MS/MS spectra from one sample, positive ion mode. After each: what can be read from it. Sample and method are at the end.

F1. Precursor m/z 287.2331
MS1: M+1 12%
57.0700 / 11 C4H9+
98.9766 / 6
114.9716 / 4
116.9871 / 7
127.1118 / 7 C8H15O+
143.9982 / 4
171.9930 / 8
184.1696 / 100 C11H22NO+
200.0243 / 4
Best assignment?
Tentatively carboxymethyl-dimethyl-[3-(octanoylamino)propyl]azanium, CCCCCCCC(=O)NCCC[N+](C)(C)CC(=O)[O-] (C15H30N2O3, [M+H]+). Retention time: 9.7 min. Collision energy 35.
Possible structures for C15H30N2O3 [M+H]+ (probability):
  carboxymethyl-dimethyl-[3-(octanoylamino)propyl]azanium, CCCCCCCC(=O)NCCC[N+](C)(C)CC(=O)[O-]: 66%
  something else: 34%

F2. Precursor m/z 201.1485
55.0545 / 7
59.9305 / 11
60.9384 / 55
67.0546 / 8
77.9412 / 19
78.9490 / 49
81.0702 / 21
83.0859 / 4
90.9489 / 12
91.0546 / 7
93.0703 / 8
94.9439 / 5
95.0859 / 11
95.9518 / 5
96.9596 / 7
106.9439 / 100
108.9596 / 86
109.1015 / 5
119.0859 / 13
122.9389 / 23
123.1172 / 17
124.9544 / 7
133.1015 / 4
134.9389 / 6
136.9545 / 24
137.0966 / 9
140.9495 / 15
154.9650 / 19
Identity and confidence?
Best ion formula, uncertain: C11H21O3+. The call may need more than this one scan. Much of the strong signal is not assigned to this ion. The spectrum may be mixed. Retention time: 9.6 min. Collision energy 35.

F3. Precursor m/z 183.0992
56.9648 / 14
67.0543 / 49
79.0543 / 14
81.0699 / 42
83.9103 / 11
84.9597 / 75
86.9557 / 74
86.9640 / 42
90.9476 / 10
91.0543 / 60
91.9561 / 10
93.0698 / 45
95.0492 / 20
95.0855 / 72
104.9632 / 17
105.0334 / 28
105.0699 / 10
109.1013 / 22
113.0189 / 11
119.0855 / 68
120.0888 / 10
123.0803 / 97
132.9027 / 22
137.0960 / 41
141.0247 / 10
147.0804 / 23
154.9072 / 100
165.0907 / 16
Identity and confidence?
Unassigned. The spectrum may be mixed. Retention time: 9.7 min. Collision energy 35.

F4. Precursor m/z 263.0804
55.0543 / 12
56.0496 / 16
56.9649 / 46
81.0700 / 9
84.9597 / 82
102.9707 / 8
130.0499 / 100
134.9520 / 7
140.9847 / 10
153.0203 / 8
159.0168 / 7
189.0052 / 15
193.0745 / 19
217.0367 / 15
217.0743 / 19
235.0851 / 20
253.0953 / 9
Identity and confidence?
By mass alone: 130.0499 C5H8NO3+, 81.0700 C6H9+, 56.0496 C3H6N+, 55.0543 C4H7+. The spectrum may be mixed. Retention time: 9.6 min. Collision energy 35.

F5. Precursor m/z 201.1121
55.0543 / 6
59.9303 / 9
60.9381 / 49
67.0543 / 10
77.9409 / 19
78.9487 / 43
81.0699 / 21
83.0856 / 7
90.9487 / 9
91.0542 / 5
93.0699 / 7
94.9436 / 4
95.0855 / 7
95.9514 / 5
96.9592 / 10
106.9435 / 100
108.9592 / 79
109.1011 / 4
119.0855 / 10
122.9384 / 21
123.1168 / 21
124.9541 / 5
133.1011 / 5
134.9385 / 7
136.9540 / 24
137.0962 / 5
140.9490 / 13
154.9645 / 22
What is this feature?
C10H17O4+; most likely C10H16O4 as [M+H]+. No structure assigned. Much of the strong signal is not assigned to this ion. The spectrum may be mixed. Retention time: 9.7 min. Collision energy 35.

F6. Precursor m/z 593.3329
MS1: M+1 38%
234.1486 / 10 C14H20NO2+
271.1441 / 4 C16H19N2O2+
285.1599 / 11 C17H21N2O2+
343.1649 / 45 C19H23N2O4+
344.1726 / 100 C19H24N2O4+•
345.1748 / 4
417.2377 / 6 C23H33N2O5+
468.2485 / 13 C26H34N3O5+
469.2565 / 7
593.3326 / 71 precursor
What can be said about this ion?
C33H45N4O6+; most likely C33H44N4O6 as [M+H]+. No structure assigned. Likely class: Tetrapyrroles and derivatives. Retention time: 9.6 min. Collision energy 35.
Possible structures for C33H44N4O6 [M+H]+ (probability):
  CCC1=C(C)C(Cc2[nH]c(C=C3N=C(CC4NC(=O)C(C)C4CC)C(C)=C3CCC(=O)O)c(CCC(=O)O)c2C)NC1=O (in silico): 16%
  something else: 84%

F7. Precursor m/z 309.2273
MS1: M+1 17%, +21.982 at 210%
59.0492 / 100 C3H7O+
84.9598 / 6
117.0909 / 13 C6H13O2+
193.9746 / 3
217.0748 / 3
218.9043 / 5
263.0791 / 5
What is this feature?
Tentatively PPG (5), CC(O)COC(C)COC(C)COC(C)COC(C)CO (C15H32O6, [M+H]+). Likely class: Organooxygen compounds. Retention time: 9.7 min. Collision energy 35.
Possible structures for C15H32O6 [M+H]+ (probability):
  PPG (5), CC(O)COC(C)COC(C)COC(C)COC(C)CO: 56%
  CC(O)COCC(C)OC(C)COCC(C)OC(C)CO: 4%
  something else: 40%

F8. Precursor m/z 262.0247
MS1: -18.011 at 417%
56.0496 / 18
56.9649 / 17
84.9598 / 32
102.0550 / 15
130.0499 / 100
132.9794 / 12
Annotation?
By mass alone: 102.0550 C4H8NO2+, 56.0496 C3H6N+. Retention time: 9.7 min. Collision energy 35.

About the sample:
MS platform: Thermo Orbitrap ID-X tribrid
Study design: Plasma metabolomics of adult COVID-19 patients to find metabolite changes linked to disease severity (non-severe outpatients versus severe hospitalized patients).
Sample: run type: pooled QC; material: Blood (plasma); chromatography: Reversed phase; Thermo Accucore C18 (100 2.1mm, 2.6um)
Study: Metabolomics of COVID patients
Repository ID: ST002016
